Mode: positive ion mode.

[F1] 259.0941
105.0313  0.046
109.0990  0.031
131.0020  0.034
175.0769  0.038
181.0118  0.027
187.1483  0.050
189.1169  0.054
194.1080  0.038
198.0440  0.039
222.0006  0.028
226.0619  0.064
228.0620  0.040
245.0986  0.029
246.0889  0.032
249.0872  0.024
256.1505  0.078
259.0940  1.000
Tentative composition C13H16NaO4+. A better scan would help confirm this. Retention time: 4.1 min.

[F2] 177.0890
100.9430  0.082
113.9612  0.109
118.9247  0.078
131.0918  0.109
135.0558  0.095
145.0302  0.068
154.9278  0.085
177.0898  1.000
Tentative composition C9H14NaO2+. A better scan would help confirm this. Retention time: 4.1 min.

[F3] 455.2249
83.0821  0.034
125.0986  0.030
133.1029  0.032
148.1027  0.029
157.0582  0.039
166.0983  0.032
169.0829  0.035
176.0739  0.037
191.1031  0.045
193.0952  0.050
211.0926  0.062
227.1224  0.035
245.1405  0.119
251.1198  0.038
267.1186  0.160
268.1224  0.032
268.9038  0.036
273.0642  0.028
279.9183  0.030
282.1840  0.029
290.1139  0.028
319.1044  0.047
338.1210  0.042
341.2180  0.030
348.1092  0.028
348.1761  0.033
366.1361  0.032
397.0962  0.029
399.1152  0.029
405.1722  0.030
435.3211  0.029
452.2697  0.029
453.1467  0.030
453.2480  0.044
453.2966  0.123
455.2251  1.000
Tentative composition C21H36NaO9+. A better scan would help confirm this. Retention time: 4.1 min.

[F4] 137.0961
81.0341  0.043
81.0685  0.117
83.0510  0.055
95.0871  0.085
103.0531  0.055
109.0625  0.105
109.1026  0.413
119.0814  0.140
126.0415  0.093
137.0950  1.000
Composition C9H13O+; not identified further. A better scan would help confirm this. Retention time: 4.2 min.

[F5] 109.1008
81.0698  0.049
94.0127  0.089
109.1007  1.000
Composition C8H13+; not identified further. A better scan would help confirm this. Retention time: 4.2 min.

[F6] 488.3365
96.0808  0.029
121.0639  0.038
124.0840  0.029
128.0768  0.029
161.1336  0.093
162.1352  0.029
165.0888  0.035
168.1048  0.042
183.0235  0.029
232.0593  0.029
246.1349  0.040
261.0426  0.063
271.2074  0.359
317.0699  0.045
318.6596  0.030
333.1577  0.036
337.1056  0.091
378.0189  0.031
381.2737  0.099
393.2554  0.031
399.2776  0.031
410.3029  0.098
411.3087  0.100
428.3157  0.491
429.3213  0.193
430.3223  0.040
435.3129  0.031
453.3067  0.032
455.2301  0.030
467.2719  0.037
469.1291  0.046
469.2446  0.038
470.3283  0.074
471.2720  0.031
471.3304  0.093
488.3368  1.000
Composition C29H46NO5+; not identified further. Retention time: 4.2 min.

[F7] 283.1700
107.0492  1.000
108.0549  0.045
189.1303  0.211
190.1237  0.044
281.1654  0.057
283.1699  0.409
Likely formula C19H22O2 ([M+H]+, ion C19H23O2+). A better scan would help confirm this. Retention time: 4.2 min.
Peaks:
- 107.0492 C7H7O+

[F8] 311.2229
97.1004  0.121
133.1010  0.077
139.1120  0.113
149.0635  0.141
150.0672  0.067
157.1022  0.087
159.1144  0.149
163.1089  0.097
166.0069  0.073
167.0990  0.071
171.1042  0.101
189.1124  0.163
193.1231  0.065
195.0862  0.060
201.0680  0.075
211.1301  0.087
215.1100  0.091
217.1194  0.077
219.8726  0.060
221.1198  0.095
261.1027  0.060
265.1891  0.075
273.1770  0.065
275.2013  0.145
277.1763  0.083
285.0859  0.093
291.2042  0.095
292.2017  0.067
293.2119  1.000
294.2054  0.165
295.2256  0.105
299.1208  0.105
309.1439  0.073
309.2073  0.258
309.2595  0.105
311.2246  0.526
Neutral losses: H2O to 293.2119, 2 H2O to 275.2013. By mass alone: 139.1120 C9H15O+, 133.1010 C10H13+. Retention time: 4.2 min.

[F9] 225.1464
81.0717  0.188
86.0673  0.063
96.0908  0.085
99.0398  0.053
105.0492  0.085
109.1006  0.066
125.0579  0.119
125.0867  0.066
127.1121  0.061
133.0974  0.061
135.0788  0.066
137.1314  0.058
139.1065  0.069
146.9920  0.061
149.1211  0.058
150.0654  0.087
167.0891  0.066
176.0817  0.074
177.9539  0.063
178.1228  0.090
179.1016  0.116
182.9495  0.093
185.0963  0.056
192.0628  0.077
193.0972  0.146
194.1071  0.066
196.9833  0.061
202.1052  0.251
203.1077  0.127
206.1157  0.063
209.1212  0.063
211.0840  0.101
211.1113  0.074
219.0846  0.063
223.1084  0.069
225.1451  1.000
By mass alone: 133.0974 C5H13N2O2+, 127.1121 C8H15O+, 109.1006 C8H13+. Retention time: 4.2 min.

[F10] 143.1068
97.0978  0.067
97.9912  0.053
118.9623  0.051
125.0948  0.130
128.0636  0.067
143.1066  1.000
Likely formula C8H14O2 ([M+H]+, ion C8H15O2+). Retention time: 4.3 min.

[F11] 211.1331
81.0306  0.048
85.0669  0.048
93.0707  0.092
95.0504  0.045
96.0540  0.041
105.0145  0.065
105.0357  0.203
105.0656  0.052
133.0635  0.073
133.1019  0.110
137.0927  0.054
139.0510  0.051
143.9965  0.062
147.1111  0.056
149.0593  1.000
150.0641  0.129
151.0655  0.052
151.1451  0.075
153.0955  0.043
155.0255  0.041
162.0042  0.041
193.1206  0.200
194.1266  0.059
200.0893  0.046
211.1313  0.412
Tentative composition C12H19O3+. Retention time: 4.3 min.
Peaks:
- 93.0707 C7H9+
- 133.1019 C10H13+ (C2H6O3 lost)
- 149.0593 C9H9O2+ (C3H10O lost)
- 211.1313 C12H19O3+ precursor

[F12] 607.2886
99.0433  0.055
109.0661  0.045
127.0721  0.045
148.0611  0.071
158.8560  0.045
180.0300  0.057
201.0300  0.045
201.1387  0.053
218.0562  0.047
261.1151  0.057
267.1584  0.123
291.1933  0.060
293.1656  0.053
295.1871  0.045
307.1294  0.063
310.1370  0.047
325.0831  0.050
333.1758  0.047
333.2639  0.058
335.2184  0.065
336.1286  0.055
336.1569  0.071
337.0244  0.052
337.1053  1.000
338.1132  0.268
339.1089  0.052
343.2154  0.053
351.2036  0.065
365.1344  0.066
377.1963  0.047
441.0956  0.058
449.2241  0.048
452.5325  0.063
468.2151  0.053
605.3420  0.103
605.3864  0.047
Tentative composition C33H44NaO9+. A better scan would help confirm this. Retention time: 4.4 min.
Peaks:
- 99.0433 C5H7O2+
- 127.0721 C5H12NaO2+
- 267.1584 C15H23O4+
- 291.1933 C16H28NaO3+
- 295.1871 C15H28NaO4+
- 307.1294 C18H20NaO3+
- 333.2639 C18H37O5+
- 335.2184 C18H32NaO4+
- 337.1053 C18H18NaO5+
- 338.1132 C18H19NaO5+•
- 377.1963 C21H29O6+

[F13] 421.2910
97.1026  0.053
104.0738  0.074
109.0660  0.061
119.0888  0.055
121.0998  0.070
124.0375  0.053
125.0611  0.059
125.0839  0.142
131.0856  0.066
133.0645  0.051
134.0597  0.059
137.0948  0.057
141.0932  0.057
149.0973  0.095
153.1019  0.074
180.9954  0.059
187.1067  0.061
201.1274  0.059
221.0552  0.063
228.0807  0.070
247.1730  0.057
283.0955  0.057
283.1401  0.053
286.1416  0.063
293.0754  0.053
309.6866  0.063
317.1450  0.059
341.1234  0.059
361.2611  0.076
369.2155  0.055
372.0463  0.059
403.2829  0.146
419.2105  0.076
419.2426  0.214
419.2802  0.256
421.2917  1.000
By mass alone: 153.1019 C8H13N2O+, 134.0597 C8H8NO+, 131.0856 C10H11+. Retention time: 4.4 min.

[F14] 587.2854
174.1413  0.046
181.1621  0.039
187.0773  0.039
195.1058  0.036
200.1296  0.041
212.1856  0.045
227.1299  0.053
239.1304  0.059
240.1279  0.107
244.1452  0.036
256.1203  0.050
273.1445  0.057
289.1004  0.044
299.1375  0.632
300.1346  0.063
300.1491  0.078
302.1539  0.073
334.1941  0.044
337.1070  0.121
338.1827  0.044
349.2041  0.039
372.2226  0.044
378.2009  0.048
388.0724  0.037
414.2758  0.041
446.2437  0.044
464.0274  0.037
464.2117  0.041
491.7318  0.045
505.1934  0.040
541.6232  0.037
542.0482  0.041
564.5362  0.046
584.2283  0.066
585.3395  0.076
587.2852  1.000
Tentative composition C33H39N4O6+. A better scan would help confirm this. Retention time: 4.5 min.

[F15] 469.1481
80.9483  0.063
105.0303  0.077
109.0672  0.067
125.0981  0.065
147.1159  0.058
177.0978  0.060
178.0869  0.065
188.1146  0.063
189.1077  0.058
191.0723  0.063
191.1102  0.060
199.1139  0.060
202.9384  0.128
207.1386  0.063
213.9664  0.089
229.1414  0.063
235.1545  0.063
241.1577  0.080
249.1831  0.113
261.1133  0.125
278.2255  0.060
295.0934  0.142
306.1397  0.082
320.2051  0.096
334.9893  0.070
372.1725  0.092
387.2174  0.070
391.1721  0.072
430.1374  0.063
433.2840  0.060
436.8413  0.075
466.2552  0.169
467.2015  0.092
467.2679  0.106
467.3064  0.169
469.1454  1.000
Tentative composition C23H26NaO9+. A better scan would help confirm this. Retention time: 4.5 min.

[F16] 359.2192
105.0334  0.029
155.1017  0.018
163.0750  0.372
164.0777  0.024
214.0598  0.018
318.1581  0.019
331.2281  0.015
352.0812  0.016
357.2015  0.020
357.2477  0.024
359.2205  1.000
Tentative composition C20H32NaO4+. Retention time: 4.5 min.
Peaks:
- 105.0334 C7H5O+
- 163.0750 C10H11O2+
- 359.2205 C20H32NaO4+ precursor

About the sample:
Organism: Homo sapiens
Mass spectrometer: maXis
Sample: material: feces
Dataset: Danone fermentation study
